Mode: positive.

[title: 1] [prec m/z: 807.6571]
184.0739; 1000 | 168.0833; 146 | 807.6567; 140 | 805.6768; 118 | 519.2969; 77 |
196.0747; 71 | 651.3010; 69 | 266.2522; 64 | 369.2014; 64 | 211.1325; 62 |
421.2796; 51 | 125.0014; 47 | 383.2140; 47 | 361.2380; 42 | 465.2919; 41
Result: C44H92N2O8P+; most likely C44H88NO8P as [M+NH4]+. No structure assigned. Confidence 0.79. Elutes at 8.7 min.
Peak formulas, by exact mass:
- 125.0014 C2H6O4P+
- 184.0739 C5H15NO4P+
- 211.1325 C12H19O3+
- 361.2380 C22H33O4+
- 807.6567 precursor

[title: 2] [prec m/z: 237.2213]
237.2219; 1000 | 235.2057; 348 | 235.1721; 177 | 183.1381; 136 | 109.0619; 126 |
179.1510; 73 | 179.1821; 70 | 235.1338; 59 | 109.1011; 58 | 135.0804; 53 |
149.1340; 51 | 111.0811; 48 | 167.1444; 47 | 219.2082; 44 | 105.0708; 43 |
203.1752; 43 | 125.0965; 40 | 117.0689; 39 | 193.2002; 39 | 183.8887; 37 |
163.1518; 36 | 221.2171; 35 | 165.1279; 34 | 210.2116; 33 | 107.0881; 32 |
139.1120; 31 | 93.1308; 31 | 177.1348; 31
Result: The ion is C16H29O+. Elutes at 8.7 min.

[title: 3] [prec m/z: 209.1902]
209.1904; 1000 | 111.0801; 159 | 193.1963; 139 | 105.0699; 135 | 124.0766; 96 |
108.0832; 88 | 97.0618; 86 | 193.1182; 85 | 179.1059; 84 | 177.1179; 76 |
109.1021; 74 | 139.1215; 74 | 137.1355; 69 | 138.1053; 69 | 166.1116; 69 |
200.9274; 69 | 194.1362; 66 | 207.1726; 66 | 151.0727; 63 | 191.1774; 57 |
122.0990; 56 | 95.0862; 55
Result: The ion is C14H25O+. Elutes at 8.9 min.

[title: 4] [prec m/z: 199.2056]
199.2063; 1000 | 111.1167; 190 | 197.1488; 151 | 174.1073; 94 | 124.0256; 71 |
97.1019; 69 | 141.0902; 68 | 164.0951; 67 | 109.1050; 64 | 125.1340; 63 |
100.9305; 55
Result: Tentative composition C13H27O+. Elutes at 8.9 min.

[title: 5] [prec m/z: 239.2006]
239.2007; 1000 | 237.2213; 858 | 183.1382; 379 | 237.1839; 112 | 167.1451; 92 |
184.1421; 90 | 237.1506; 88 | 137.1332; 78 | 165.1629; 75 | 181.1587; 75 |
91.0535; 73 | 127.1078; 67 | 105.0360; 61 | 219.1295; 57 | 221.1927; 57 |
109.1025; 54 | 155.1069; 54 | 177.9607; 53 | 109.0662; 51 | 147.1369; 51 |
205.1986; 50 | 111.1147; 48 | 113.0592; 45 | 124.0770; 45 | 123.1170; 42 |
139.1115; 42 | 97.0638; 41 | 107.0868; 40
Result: C15H27O2+; most likely C15H26O2 as [M+H]+. No structure assigned. Elutes at 8.7 min.

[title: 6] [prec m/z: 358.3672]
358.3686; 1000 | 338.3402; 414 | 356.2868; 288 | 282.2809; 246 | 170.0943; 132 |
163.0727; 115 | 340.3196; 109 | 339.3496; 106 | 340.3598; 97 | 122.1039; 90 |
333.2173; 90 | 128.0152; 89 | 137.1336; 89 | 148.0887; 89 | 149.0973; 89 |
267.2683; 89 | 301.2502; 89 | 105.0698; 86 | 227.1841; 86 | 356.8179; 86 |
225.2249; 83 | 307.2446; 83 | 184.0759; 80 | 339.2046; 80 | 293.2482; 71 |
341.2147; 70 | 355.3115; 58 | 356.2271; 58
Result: Tentative composition C22H48NO2+. Elutes at 8.9 min.

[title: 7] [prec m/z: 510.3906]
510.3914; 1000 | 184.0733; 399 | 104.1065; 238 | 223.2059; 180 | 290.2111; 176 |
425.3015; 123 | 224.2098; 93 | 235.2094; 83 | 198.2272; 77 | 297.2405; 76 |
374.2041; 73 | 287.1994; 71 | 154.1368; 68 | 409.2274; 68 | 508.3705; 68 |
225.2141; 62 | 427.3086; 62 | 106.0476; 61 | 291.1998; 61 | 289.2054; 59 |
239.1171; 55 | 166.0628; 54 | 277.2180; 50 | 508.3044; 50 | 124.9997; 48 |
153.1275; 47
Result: Tentatively the lipid LPC O-18:0 (C26H56NO6P, [M+H]+). Confidence 0.53. Elutes at 8.5 min.
Peak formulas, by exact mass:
- 104.1065 C5H14NO+
- 124.9997 C2H6O4P+
- 153.1275 C10H17O+
- 166.0628 C5H13NO3P+
- 184.0733 C5H15NO4P+
- 223.2059 C15H27O+
- 277.2180 C18H29O2+
- 425.3015 C21H46O6P+ (loss of C5H11N)
- 510.3914 precursor

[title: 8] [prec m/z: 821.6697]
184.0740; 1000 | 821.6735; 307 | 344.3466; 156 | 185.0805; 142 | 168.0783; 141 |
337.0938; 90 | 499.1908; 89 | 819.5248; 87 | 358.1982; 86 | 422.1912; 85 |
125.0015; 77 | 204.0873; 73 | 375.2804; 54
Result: Tentative composition C45H94N2O8P+. Confidence 0.62. Elutes at 8.7 min.
Peak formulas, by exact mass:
- 168.0783 C5H15NO3P+
- 184.0740 C5H15NO4P+
- 185.0805 C9H13O4+
- 204.0873 C8H14NO5+
- 358.1982 C14H33NO7P+
- 821.6735 precursor

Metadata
Species: Tunicata
MS platform: Bruker Maxis qTOF
Study design: Extracts of South African tunicates were profiled by LC-MS/MS for molecular networking. The runs are individual collected specimens with no designed comparison.
Preparation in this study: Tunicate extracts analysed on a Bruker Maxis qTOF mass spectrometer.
Material: tunicate extract
Setting: South Africa marine collection
Method: Bruker Maxis qTOF
Project: South African Tunicate Collection
Keywords: Tunicates
